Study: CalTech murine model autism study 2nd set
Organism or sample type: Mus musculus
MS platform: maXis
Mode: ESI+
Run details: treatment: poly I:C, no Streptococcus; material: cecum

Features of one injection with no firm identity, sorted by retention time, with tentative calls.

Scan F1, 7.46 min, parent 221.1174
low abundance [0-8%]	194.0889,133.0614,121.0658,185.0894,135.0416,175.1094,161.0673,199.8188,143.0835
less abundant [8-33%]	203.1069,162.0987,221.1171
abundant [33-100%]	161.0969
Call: Ion formula C13H17O3+; adduct and structure open. This scan alone may not settle the call.
Annotated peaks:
221.1171: precursor
203.1069: C13H15O2+ (H2O lost)
161.0969: C11H13O+ (C2H4O2 lost)

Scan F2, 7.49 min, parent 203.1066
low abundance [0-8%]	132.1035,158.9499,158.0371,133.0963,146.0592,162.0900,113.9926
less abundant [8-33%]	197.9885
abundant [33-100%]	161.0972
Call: Ion formula C13H15O2+; adduct and structure open. This scan alone may not settle the call.

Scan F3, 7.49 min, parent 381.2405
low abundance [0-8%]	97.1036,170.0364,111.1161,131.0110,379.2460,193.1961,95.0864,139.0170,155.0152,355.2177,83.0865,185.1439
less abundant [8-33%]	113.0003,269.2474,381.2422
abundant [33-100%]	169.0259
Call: Best ion formula, uncertain: C18H38O6P+. This scan alone may not settle the call.
Annotated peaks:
381.2422: precursor
269.2474: C17H33O2+
169.0259: C4H10O5P+
113.0003: CH6O4P+
